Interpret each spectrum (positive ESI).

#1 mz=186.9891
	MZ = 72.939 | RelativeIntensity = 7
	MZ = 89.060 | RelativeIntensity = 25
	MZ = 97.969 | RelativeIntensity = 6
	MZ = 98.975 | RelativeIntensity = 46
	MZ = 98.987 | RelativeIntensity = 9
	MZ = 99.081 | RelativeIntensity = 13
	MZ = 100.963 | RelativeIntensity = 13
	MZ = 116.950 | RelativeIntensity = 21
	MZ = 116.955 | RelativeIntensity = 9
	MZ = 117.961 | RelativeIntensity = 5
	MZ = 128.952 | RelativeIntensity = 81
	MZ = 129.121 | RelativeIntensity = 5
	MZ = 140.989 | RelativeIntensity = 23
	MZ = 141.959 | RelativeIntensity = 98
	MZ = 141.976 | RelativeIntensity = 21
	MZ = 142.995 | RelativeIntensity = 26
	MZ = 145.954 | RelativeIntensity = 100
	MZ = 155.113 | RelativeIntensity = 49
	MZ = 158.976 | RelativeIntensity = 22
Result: Reads as inorganic or metal-containing ion. Estimated probability 0.80. It comes off at 1237 s.

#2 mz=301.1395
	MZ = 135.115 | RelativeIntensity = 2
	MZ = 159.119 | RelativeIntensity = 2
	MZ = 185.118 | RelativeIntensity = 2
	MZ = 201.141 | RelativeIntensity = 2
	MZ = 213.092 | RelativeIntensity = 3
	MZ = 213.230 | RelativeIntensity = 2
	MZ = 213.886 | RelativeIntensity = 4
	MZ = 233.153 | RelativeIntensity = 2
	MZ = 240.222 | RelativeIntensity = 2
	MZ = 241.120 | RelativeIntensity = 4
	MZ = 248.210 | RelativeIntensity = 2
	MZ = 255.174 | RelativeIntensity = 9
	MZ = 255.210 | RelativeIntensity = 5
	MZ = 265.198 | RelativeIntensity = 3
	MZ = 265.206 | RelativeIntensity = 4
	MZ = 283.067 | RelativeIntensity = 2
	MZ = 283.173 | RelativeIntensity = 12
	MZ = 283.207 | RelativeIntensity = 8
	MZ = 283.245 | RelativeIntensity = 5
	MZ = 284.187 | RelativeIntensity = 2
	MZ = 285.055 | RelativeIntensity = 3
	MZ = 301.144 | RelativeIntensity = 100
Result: Best ion formula, uncertain: C16H22NaO4+. This spectrum alone may not be enough to confirm it. It comes off at 1241 s.

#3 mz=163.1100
	MZ = 61.033 | RelativeIntensity = 2
	MZ = 85.037 | RelativeIntensity = 1
	MZ = 89.060 | RelativeIntensity = 3
	MZ = 89.074 | RelativeIntensity = 1
	MZ = 101.096 | RelativeIntensity = 1
	MZ = 105.072 | RelativeIntensity = 5 | annotation = C8H9+ loss of C3H6O
	MZ = 107.065 | RelativeIntensity = 1
	MZ = 107.076 | RelativeIntensity = 1
	MZ = 107.083 | RelativeIntensity = 1
	MZ = 116.969 | RelativeIntensity = 1
	MZ = 119.086 | RelativeIntensity = 1 | annotation = C9H11+ loss of C2H4O
	MZ = 121.064 | RelativeIntensity = 5 | annotation = C8H9O+ loss of C3H6
	MZ = 121.101 | RelativeIntensity = 1 | annotation = C9H13+ loss of C2H2O
	MZ = 123.083 | RelativeIntensity = 9
	MZ = 135.080 | RelativeIntensity = 11 | annotation = C9H11O+ loss of C2H4
	MZ = 135.112 | RelativeIntensity = 3
	MZ = 135.119 | RelativeIntensity = 4 | annotation = C10H15+ loss of CO
	MZ = 145.063 | RelativeIntensity = 4
	MZ = 163.112 | RelativeIntensity = 100 | annotation = C11H15O+ (precursor)
Result: Best ion formula, uncertain: C11H15O+. A better scan would help confirm this. Estimated probability 0.88. It comes off at 1244 s.

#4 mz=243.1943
	MZ = 57.073 | RelativeIntensity = 7
	MZ = 71.086 | RelativeIntensity = 5 | annotation = C5H11+
	MZ = 95.086 | RelativeIntensity = 6 | annotation = C7H11+
	MZ = 97.101 | RelativeIntensity = 4
	MZ = 103.075 | RelativeIntensity = 7 | annotation = C5H11O2+
	MZ = 113.097 | RelativeIntensity = 4
	MZ = 123.117 | RelativeIntensity = 5 | annotation = C9H15+
	MZ = 155.081 | RelativeIntensity = 5
	MZ = 155.132 | RelativeIntensity = 5
	MZ = 165.160 | RelativeIntensity = 3
	MZ = 179.174 | RelativeIntensity = 7
	MZ = 185.175 | RelativeIntensity = 7
	MZ = 189.162 | RelativeIntensity = 7 | annotation = C14H21+ loss of 3 H2O
	MZ = 193.140 | RelativeIntensity = 5
	MZ = 197.108 | RelativeIntensity = 3
	MZ = 197.153 | RelativeIntensity = 3
	MZ = 197.188 | RelativeIntensity = 47
	MZ = 202.006 | RelativeIntensity = 3
	MZ = 207.174 | RelativeIntensity = 4
	MZ = 225.115 | RelativeIntensity = 5
	MZ = 225.184 | RelativeIntensity = 100 | annotation = C14H25O2+ loss of H2O
	MZ = 225.231 | RelativeIntensity = 4
Result: Best ion formula, uncertain: C14H27O3+. Estimated probability 0.83. It comes off at 1240 s.
Possible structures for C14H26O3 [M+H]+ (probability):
3-oxotetradecanoic acid, CCCCCCCCCCCC(=O)CC(=O)O: 0.08
6-Ketomyristic acid, CCCCCCCCC(=O)CCCCC(=O)O: 0.07
2,3-dibutyl-5-methyloxolane-2-carboxylic acid, CCCCC1CC(C)OC1(CCCC)C(=O)O: 0.05
4-keto myristic acid, CCCCCCCCCCC(=O)CCC(=O)O: 0.05
5-oxotetradecanoic acid, CCCCCCCCCC(=O)CCCC(=O)O: 0.03
something else: 0.72

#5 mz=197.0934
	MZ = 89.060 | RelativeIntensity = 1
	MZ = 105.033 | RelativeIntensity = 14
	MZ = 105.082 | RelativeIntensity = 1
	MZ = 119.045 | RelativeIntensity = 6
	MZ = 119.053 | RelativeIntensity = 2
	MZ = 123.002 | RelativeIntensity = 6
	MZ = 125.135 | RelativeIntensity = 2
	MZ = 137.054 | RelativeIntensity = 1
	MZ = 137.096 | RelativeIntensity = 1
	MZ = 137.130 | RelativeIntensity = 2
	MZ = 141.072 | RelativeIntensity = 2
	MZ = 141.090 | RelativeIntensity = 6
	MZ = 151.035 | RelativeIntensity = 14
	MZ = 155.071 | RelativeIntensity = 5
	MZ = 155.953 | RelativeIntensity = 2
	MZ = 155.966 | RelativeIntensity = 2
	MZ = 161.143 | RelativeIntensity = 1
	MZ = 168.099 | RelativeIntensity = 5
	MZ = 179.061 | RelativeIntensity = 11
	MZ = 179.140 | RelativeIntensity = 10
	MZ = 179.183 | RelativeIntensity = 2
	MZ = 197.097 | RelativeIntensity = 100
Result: Likely formula C14H12O ([M+H]+, ion C14H13O+). It comes off at 1231 s.

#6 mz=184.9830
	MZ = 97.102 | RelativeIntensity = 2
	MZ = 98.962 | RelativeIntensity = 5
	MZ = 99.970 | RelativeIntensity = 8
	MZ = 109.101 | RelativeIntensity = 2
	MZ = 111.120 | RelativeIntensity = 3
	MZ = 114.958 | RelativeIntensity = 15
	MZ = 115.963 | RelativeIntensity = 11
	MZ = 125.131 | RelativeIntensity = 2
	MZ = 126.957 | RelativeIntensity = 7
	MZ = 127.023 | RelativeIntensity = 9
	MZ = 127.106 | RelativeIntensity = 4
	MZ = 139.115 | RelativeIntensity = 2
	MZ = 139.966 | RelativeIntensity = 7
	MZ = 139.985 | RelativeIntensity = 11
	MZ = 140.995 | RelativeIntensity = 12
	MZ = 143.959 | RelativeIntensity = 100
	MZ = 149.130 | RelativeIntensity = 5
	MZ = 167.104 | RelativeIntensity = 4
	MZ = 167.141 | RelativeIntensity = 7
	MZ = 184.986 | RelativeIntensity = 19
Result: Reads as inorganic or metal-containing ion. Estimated probability 0.80. It comes off at 1237 s.

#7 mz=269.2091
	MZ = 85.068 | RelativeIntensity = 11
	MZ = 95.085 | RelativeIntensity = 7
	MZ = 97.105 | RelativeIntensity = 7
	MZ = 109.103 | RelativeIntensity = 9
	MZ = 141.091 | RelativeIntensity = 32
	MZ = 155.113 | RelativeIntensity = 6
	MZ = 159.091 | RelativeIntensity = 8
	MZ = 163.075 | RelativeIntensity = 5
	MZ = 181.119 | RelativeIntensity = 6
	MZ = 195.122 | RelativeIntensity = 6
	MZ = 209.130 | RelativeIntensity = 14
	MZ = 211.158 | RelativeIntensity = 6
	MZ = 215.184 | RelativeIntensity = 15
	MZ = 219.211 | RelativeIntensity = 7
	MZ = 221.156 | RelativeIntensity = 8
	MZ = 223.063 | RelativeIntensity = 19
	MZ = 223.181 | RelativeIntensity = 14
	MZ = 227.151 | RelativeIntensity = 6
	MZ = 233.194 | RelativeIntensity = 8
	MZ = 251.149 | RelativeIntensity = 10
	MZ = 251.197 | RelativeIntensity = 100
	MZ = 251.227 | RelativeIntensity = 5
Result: Best ion formula, uncertain: C16H29O3+. A better scan would help confirm this. It comes off at 1232 s.

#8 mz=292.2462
	MZ = 158.978 | RelativeIntensity = 2
	MZ = 174.096 | RelativeIntensity = 2
	MZ = 183.174 | RelativeIntensity = 30 | annotation = C12H23O+
	MZ = 188.988 | RelativeIntensity = 5
	MZ = 201.183 | RelativeIntensity = 3
	MZ = 234.023 | RelativeIntensity = 3
	MZ = 250.183 | RelativeIntensity = 5
	MZ = 257.119 | RelativeIntensity = 4
	MZ = 257.210 | RelativeIntensity = 100 | annotation = C15H29O3+ loss of H2O + NH3
	MZ = 275.223 | RelativeIntensity = 15 | annotation = C15H31O4+ loss of NH3
Result: Probably MG 12:0, C15H30O4, as [M+NH4]+. Estimated probability 0.78. It comes off at 1238 s.

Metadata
Mass spectrometer: TripleTOF 5600
Study design: Aspergillus sydowii was grown at optimal (1 M) and saturated (5.13 M) NaCl to study the metabolome under hypersaline stress. Culture supernatants were compared with their matching salt media controls without the fungus.
Run type: medium control
Method: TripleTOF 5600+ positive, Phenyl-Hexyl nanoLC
Material: culture medium
Treatment: 1 M NaCl (optimal)
Dataset: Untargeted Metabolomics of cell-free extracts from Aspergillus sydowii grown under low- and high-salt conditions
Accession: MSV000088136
